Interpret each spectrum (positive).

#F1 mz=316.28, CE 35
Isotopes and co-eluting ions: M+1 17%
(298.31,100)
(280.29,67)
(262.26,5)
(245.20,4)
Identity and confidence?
Ion formula C18H38NO3+; adduct and structure open. This scan alone may not settle the call. Elutes at 30.3 min.

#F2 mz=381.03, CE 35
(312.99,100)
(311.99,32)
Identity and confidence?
Likely inorganic or metal-containing ion. This scan alone may not settle the call. Elutes at 29.2 min.

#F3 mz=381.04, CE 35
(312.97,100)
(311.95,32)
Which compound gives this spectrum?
Likely inorganic or metal-containing ion. This scan alone may not settle the call. Elutes at 29.1 min.

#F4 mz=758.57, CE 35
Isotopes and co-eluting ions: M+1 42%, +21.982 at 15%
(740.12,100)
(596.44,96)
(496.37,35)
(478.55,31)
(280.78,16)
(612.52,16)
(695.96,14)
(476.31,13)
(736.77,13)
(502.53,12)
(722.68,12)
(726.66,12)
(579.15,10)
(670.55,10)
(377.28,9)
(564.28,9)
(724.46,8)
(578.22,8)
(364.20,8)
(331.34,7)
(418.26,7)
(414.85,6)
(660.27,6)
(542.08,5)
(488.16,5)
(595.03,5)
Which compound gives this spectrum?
Tentative composition C42H81NO8P+. This scan alone may not settle the call. Elutes at 30.5 min.

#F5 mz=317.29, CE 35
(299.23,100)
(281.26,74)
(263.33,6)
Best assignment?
Tentative composition C18H38NO3+. The selected precursor is its M+1 isotope peak. Elutes at 30.4 min.

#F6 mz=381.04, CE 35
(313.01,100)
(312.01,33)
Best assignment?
Likely inorganic or metal-containing ion. This scan alone may not settle the call. Elutes at 29.6 min.

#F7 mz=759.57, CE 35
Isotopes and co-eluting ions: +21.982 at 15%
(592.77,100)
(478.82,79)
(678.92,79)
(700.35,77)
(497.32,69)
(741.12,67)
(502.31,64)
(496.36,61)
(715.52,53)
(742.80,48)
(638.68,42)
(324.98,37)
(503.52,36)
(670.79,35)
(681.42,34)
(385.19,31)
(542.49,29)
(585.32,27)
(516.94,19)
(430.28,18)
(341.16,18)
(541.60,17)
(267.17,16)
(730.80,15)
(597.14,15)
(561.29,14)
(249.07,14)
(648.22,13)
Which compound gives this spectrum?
Tentative composition C42H81NO8P+. The selected precursor is its M+1 isotope peak. Elutes at 31.0 min.

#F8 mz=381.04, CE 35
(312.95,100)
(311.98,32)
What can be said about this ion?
Likely inorganic or metal-containing ion. This scan alone may not settle the call. Elutes at 30.9 min.

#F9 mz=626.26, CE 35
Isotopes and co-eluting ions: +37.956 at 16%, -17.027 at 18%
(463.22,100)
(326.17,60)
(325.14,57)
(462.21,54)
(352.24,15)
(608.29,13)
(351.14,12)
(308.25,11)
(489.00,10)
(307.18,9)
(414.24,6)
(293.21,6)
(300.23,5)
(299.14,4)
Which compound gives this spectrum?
Tentatively Grossamide or its isomer, COc1cc(C2Oc3c(OC)cc(C=CC(=O)NCCc4ccc(O)cc4)cc3C2C(=O)NCCc2ccc(O)cc2)ccc1O or a related isomer (C36H36N2O8, [M+H]+). The selected precursor is its M+1 isotope peak. Elutes at 29.9 min.

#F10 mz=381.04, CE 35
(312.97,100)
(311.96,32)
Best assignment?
Likely inorganic or metal-containing ion. This scan alone may not settle the call. Elutes at 30.9 min.

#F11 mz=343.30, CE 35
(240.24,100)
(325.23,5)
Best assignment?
Ion formula C19H39N2O3+; adduct and structure open. This scan alone may not settle the call. Elutes at 30.8 min.

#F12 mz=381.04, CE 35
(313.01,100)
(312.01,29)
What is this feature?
Likely inorganic or metal-containing ion. This scan alone may not settle the call. Elutes at 29.3 min.

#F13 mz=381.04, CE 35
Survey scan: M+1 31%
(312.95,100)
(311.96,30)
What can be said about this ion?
Likely inorganic or metal-containing ion. This scan alone may not settle the call. Elutes at 29.7 min.

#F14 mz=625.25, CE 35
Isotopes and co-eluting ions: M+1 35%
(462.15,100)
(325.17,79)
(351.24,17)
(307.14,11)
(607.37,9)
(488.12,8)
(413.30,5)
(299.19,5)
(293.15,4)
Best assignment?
Tentatively Grossamide or its isomer, COc1cc(C2Oc3c(OC)cc(C=CC(=O)NCCc4ccc(O)cc4)cc3C2C(=O)NCCc2ccc(O)cc2)ccc1O or a related isomer (C36H36N2O8, [M+H]+). This scan alone may not settle the call. Elutes at 29.9 min.
Possible structures for C36H36N2O8 [M+H]+ (probability): Grossamide or its isomer, COc1cc(C2Oc3c(OC)cc(C=CC(=O)NCCc4ccc(O)cc4)cc3C2C(=O)NCCc2ccc(O)cc2)ccc1O 27%; Heliotropamide, COc1cc(C=C2C(=O)N(CCc3ccc(O)cc3)C(c3ccc(O)c(OC)c3)C2C(=O)NCCc2ccc(O)cc2)ccc1O 4%; COc1ccc(C2Oc3c(O)cc(C=CC(=O)NCCc4ccc(O)cc4)cc3C2C(=O)NCCc2ccc(O)cc2)cc1OC 4%; COc1cc(O)cc(C2Oc3c(OC)cc(C=CC(=O)NCCc4ccc(O)cc4)cc3C2C(=O)NCCc2ccc(O)cc2)c1 3%; something else 62%

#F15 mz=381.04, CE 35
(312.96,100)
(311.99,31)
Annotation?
Likely inorganic or metal-containing ion. This scan alone may not settle the call. Elutes at 31.1 min.

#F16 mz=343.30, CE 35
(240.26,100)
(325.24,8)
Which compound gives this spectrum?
Ion formula C19H39N2O3+; adduct and structure open. This scan alone may not settle the call. Elutes at 30.9 min.

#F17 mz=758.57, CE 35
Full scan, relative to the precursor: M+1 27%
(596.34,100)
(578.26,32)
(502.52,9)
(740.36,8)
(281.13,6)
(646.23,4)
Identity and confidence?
Tentative composition C42H81NO8P+. This scan alone may not settle the call. Elutes at 29.9 min.

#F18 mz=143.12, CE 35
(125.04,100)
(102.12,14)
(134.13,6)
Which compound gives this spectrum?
Tentative composition C7H15N2O+. Elutes at 30.6 min.

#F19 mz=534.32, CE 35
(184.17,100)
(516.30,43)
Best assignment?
Tentative composition C26H49NO8P+. This scan alone may not settle the call. Elutes at 31.0 min.

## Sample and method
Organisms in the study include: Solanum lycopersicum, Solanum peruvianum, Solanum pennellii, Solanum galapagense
Acquired on: LTQ-FT (Thermo Fisher Scientific)
Sample: tissue: fruit; organism: Solanum pimpinellifolium; cultivar: LA1589
Data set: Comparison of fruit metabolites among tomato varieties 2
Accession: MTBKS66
